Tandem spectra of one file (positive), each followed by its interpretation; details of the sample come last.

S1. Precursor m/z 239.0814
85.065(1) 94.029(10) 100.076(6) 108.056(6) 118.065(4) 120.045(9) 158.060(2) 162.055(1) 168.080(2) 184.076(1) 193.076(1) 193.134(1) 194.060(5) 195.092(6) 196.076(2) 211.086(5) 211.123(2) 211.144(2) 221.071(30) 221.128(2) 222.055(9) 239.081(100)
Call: Ion C14H11N2O2+, likely [M+H]+ of C14H10N2O2; structure open. Estimated probability 0.78. Retention time: 128 s.
Fragment ions: 94.029 = C5H4NO+ | 118.065 = C8H8N+ | 120.045 = C7H6NO+ | 158.060 = C10H8NO+ | 168.080 = C12H10N+ | 184.076 = C12H10NO+ | 193.076 = C13H9N2+ | 194.060 = C13H8NO+ | 195.092 = C13H11N2+ | 196.076 = C13H10NO+ | 211.086 = C13H11N2O+ | 221.071 = C14H9N2O+ | 222.055 = C14H8NO2+ | 239.081 = C14H11N2O2+ (precursor)

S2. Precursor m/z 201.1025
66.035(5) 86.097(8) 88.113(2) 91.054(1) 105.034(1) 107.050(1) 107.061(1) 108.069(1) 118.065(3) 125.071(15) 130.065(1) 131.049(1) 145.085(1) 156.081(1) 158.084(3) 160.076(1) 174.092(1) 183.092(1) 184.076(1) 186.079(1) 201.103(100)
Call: Ion C12H13N2O+, likely [M+H]+ of C12H12N2O; structure open. Estimated probability 0.74. Retention time: 129 s.
Fragment ions: 66.035 = C4H4N+ | 107.050 = C7H7O+ | 118.065 = C8H8N+ | 125.071 = C6H9N2O+ | 131.049 = C9H7O+ | 156.081 = C11H10N+ | 158.084 = C10H10N2+• | 160.076 = C10H10NO+ | 174.092 = C11H12NO+ | 184.076 = C12H10NO+ | 201.103 = C12H13N2O+ (precursor)

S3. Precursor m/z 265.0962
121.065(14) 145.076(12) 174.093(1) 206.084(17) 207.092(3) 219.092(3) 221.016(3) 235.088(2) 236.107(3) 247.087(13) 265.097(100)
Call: Tentative composition C16H13N2O2+. Estimated probability 0.66. Retention time: 129 s.
Fragment ions: 121.065 = C8H9O+ | 145.076 = C9H9N2+ | 206.084 = C14H10N2+• | 207.092 = C14H11N2+ | 219.092 = C15H11N2+ | 235.088 = C15H11N2O+ | 247.087 = C16H11N2O+ | 265.097 = C16H13N2O2+ (precursor)
Possible structures for C16H12N2O2 [M+H]+ (probability): Perlolyrine, OCc1ccc(-c2nccc3c2[nH]c2ccccc23)o1: 0.46 | [2-(9H-pyrido[3,4-b]indol-1-yl)furan-3-yl]methanol, OCc1ccoc1-c1nccc2c1[nH]c1ccccc12: 0.06 | none of these: 0.48

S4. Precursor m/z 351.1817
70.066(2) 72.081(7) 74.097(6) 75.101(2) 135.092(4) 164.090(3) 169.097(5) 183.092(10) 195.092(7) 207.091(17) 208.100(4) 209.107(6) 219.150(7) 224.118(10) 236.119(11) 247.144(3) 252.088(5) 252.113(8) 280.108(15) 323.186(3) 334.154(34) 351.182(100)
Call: Tentative composition C20H23N4O2+. Estimated probability 0.51. Retention time: 130 s.
Fragment ions: 70.066 = C4H8N+ | 72.081 = C4H10N+ | 74.097 = C4H12N+ | 135.092 = C8H11N2+ | 169.097 = C8H13N2O2+ | 183.092 = C12H11N2+ | 195.092 = C13H11N2+ | 207.091 = C14H11N2+ | 208.100 = C14H12N2+• | 209.107 = C14H13N2+ | 219.150 = C13H19N2O+ | 224.118 = C14H14N3+ | 236.119 = C15H14N3+ | 247.144 = C14H19N2O2+ | 252.113 = C15H14N3O+ | 280.108 = C16H14N3O2+ | 351.182 = C20H23N4O2+ (precursor)

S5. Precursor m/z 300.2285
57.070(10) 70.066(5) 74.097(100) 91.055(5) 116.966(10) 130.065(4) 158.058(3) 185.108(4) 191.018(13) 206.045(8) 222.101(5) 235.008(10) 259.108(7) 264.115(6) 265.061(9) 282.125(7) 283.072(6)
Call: Fragments with one fitting formula: 74.097 C4H12N+, 70.066 C4H8N+, 57.070 C4H9+. Tentative formulas, best first: C15H30N3O3+ 0.18. Retention time: 131 s.

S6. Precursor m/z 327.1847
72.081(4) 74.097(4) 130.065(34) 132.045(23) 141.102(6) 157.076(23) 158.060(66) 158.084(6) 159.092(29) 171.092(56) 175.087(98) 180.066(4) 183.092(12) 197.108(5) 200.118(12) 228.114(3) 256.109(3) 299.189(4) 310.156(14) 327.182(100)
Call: Tentative composition C18H23N4O2+. Estimated probability 0.72. Retention time: 131 s.
Fragment ions: 74.097 = C4H12N+ | 130.065 = C9H8N+ | 132.045 = C8H6NO+ | 141.102 = C7H13N2O+ | 157.076 = C10H9N2+ | 158.060 = C10H8NO+ | 159.092 = C10H11N2+ | 171.092 = C11H11N2+ | 175.087 = C10H11N2O+ | 183.092 = C12H11N2+ | 197.108 = C13H13N2+ | 200.118 = C12H14N3+ | 310.156 = C18H20N3O2+ | 327.182 = C18H23N4O2+ (precursor)

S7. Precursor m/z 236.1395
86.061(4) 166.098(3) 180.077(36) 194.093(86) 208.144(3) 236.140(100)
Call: Tentative composition C12H18N3O2+. Estimated probability 0.77. Retention time: 132 s.
Fragment ions: 86.061 = C4H8NO+ | 180.077 = C8H10N3O2+ | 194.093 = C9H12N3O2+ | 208.144 = C11H18N3O+ | 236.140 = C12H18N3O2+ (precursor)

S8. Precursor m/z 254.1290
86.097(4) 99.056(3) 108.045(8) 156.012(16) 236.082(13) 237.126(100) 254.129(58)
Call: Tentative composition C15H16N3O+. The call may need more than this one scan. Estimated probability 0.73. Retention time: 132 s.
Fragment ions: 108.045 = C6H6NO+ | 237.126 = C15H15N3+• | 254.129 = C15H16N3O+ (precursor)
Possible structures for C15H15N3O [M+H]+ (probability): CC(C)c1nc(O)c(C=C2C=Nc3ccccc32)[nH]1: 0.28 | none of these: 0.72

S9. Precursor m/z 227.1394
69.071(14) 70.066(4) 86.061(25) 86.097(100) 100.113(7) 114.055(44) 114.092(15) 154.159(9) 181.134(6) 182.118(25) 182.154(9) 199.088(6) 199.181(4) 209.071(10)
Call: Ion C11H19N2O3+, likely [M+H]+ of C11H18N2O3; structure open. Likely class: Carboxylic acids and derivatives. Estimated probability 0.83. Retention time: 132 s.
Fragment ions: 69.071 = C5H9+ | 86.061 = C4H8NO+ | 86.097 = C5H12N+ | 100.113 = C6H14N+ | 114.055 = C5H8NO2+ | 114.092 = C6H12NO+ | 181.134 = C10H17N2O+ | 182.118 = C10H16NO2+
Possible structures for C11H18N2O3 [M+H]+ (probability): cyclo(L-Leu-L-4-Hyp), CC(C)CC1NC(=O)C2CC(O)CN2C1=O: 0.15 | CC(C)CC1NC(=O)C2C(O)CCN2C1=O: 0.11 | CCC(C)C1NC(=O)C2CC(O)CN2C1=O: 0.06 | CCC(C)C1NC(=O)C2C(O)CCN2C1=O: 0.04 | CC(C)CC1N=C(O)C2CCC(O)N2C1=O: 0.03 | none of these: 0.61

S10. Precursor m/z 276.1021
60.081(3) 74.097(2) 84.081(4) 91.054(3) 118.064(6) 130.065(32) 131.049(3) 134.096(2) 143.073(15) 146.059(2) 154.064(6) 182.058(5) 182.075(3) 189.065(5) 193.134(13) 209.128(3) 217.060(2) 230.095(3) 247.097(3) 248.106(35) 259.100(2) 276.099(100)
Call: Neutral losses: CO to 248.106. Fragments with one fitting formula: 130.065 C9H8N+, 91.054 C7H7+, 84.081 C5H10N+, 74.097 C4H12N+, 60.081 C3H10N+. Possible markers: 130.065 (indole methylene). Tentative formulas, best first: C10H18N3O4S+ 0.11. Retention time: 132 s.

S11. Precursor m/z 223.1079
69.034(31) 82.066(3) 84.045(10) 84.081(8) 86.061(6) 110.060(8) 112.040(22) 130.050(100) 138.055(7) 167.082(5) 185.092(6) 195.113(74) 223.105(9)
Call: Tentative composition C11H15N2O3+. Estimated probability 0.72. Retention time: 133 s.
Fragment ions: 69.034 = C4H5O+ | 84.045 = C4H6NO+ | 84.081 = C5H10N+ | 86.061 = C4H8NO+ | 110.060 = C6H8NO+ | 112.040 = C5H6NO2+ | 130.050 = C5H8NO3+ | 138.055 = C7H8NO2+ | 167.082 = C8H11N2O2+ | 185.092 = C8H13N2O3+ | 195.113 = C10H15N2O2+

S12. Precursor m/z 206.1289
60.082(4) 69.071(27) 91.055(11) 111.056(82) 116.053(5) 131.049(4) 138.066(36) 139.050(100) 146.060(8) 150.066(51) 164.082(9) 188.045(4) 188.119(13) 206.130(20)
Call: Ion C11H16N3O+, likely [M+H]+ of C11H15N3O; structure open. Estimated probability 0.83. Retention time: 133 s.
Fragment ions: 69.071 = C5H9+ | 91.055 = C7H7+ | 111.056 = C5H7N2O+ | 131.049 = C9H7O+ | 138.066 = C6H8N3O+ | 146.060 = C9H8NO+ | 150.066 = C7H8N3O+ | 164.082 = C8H10N3O+ | 188.119 = C11H14N3+ | 206.130 = C11H16N3O+ (precursor)
Possible structures for C11H15N3O [M+H]+ (probability): 5-methyl-N-[(E)-pent-3-enyl]pyrazine-2-carboxamide, CC=CCCNC(=O)c1cnc(C)cn1: 0.24 | N-(1-cyclopropylethyl)-5-methylpyrazine-2-carboxamide, Cc1cnc(C(=O)NC(C)C2CC2)cn1: 0.04 | none of these: 0.72

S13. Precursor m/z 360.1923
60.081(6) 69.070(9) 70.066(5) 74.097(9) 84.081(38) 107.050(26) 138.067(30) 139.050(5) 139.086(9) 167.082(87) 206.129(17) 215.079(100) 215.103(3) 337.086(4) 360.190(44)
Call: Fragments with one fitting formula: 167.082 C8H11N2O2+, 138.067 C6H8N3O+, 107.050 C7H7O+, 84.081 C5H10N+, 74.097 C4H12N+, 69.070 C5H9+, 60.081 C3H10N+. Possible markers: 84.081 (lysine or pipecolate immonium). Retention time: 134 s.

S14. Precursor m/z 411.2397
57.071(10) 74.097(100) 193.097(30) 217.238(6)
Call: Tentative formulas, best first: C23H31N4O3+ 0.58. The first would be C23H30N4O3 as [M+H]+. If C23H31N4O3+: peaks explained: 193.097 C10H13N2O2+, 74.097 C4H12N+, 57.071 C4H9+. Retention time: 135 s.

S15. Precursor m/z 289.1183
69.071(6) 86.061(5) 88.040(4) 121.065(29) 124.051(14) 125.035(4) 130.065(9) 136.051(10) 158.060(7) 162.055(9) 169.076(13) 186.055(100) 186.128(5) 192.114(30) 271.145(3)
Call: Tentative composition C15H17N2O4+. The call may need more than this one scan. Estimated probability 0.57. Retention time: 135 s.
Fragment ions: 69.071 = C5H9+ | 86.061 = C4H8NO+ | 88.040 = C3H6NO2+ | 121.065 = C8H9O+ | 130.065 = C9H8N+ | 158.060 = C10H8NO+ | 162.055 = C9H8NO2+ | 169.076 = C11H9N2+ | 186.055 = C11H8NO2+ | 186.128 = C13H16N+
Possible structures for C15H16N2O4 [M+H]+ (probability): O=C(O)CCC1NC(C(=O)O)Cc2c1[nH]c1ccccc21: 0.31 | none of these: 0.69

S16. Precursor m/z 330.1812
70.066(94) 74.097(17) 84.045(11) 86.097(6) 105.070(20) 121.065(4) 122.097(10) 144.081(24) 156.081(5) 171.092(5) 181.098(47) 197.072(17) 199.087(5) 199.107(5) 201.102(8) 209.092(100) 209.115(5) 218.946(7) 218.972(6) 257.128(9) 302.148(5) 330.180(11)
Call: Fragments with one fitting formula: 171.092 C11H11N2+, 144.081 C10H10N+, 122.097 C8H12N+, 105.070 C8H9+, 86.097 C5H12N+, 74.097 C4H12N+. Retention time: 136 s.

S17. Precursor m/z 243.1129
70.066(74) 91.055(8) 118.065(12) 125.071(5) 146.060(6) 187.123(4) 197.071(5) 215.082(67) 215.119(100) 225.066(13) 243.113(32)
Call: Ion C14H15N2O2+, likely [M+H]+ of C14H14N2O2; structure open. Estimated probability 0.85. Retention time: 136 s.
Fragment ions: 70.066 = C4H8N+ | 91.055 = C7H7+ | 118.065 = C8H8N+ | 125.071 = C6H9N2O+ | 146.060 = C9H8NO+ | 187.123 = C12H15N2+ | 197.071 = C12H9N2O+ | 215.082 = C12H11N2O2+ | 215.119 = C13H15N2O+ | 243.113 = C14H15N2O2+ (precursor)
Possible structures (probability): O=C1NC(=Cc2ccccc2)C(=O)N2CCCC12 as [M+H]+: 0.47 | O=C1NC(C(O)c2ccccc2)C(=O)N2CCCC12 as [M+H-H2O]+: 0.04 | none of these: 0.49

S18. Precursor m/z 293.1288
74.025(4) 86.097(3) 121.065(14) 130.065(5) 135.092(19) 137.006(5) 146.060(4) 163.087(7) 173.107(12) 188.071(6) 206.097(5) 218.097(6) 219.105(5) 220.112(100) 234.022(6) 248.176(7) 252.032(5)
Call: Likely O=C(O)C1Cc2c([nH]c3ccccc23)C(c2ccccc2)N1 (C18H16N2O2, [M+H]+). Estimated probability 0.75. Retention time: 137 s.
Fragment ions: 121.065 = C8H9O+ | 130.065 = C9H8N+ indolylmethyl (quinolinium) | 135.092 = C8H11N2+ | 146.060 = C9H8NO+ | 163.087 = C9H11N2O+ | 173.107 = C11H13N2+ | 188.071 = C11H10NO2+ | 206.097 = C15H12N+ | 218.097 = C16H12N+ | 220.112 = C16H14N+
Possible structures for C18H16N2O2 [M+H]+ (probability): O=C(O)C1Cc2c([nH]c3ccccc23)C(c2ccccc2)N1: 0.75 | none of these: 0.25

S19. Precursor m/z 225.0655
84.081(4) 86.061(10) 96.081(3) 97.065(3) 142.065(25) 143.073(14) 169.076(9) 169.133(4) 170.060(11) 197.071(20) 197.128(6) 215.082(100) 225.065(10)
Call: Neutral losses: CO to 197.071. Fragments with one fitting formula: 142.065 C10H8N+, 86.061 C4H8NO+. Retention time: 137 s.

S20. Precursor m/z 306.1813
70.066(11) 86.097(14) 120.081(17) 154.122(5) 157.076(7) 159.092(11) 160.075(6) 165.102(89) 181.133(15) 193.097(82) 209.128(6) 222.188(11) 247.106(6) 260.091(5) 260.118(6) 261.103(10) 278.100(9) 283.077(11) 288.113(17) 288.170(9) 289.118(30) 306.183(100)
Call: Tentative composition C16H24N3O3+. Estimated probability 0.77. Retention time: 137 s.
Fragment ions: 70.066 = C4H8N+ | 86.097 = C5H12N+ | 120.081 = C8H10N+ | 157.076 = C10H9N2+ | 159.092 = C10H11N2+ | 160.075 = C10H10NO+ | 165.102 = C9H13N2O+ | 181.133 = C10H17N2O+ | 193.097 = C10H13N2O2+ | 288.170 = C16H22N3O2+ | 306.183 = C16H24N3O3+ (precursor)

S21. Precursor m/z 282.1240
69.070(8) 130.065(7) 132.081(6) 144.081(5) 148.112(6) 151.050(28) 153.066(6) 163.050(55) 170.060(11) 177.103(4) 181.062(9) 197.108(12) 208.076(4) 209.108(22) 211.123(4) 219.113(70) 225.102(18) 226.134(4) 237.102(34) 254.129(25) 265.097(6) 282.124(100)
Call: Composition C16H16N3O2+; not identified further. Estimated probability 0.99. Retention time: 138 s.
Fragment ions: 69.070 = C5H9+ | 130.065 = C9H8N+ | 132.081 = C9H10N+ | 144.081 = C10H10N+ | 151.050 = C7H7N2O2+ | 153.066 = C7H9N2O2+ | 163.050 = C8H7N2O2+ | 170.060 = C11H8NO+ | 177.103 = C10H13N2O+ | 197.108 = C13H13N2+ | 208.076 = C14H10NO+ | 209.108 = C14H13N2+ | 211.123 = C14H15N2+ | 225.102 = C14H13N2O+ | 226.134 = C14H16N3+ | 237.102 = C15H13N2O+ | 254.129 = C15H16N3O+ | 265.097 = C16H13N2O2+ | 282.124 = C16H16N3O2+ (precursor)

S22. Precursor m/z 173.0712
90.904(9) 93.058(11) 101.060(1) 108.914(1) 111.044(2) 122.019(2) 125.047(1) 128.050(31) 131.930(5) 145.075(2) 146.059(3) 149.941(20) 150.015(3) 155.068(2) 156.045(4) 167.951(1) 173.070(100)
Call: Tentative composition C10H9N2O+. The call may need more than this one scan. Estimated probability 0.82. Retention time: 141 s.
Fragment ions: 93.058 = C6H7N+• | 128.050 = C9H6N+ | 145.075 = C9H9N2+ | 156.045 = C10H6NO+ | 173.070 = C10H9N2O+ (precursor)

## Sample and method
Sample origin: Bacillus subtilis
Study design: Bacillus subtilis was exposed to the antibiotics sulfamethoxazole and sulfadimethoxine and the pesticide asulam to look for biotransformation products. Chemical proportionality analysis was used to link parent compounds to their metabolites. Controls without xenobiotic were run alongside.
Treatment: untreated control
Study: ChemProp2-Xenobiotic Metabolism
Accession: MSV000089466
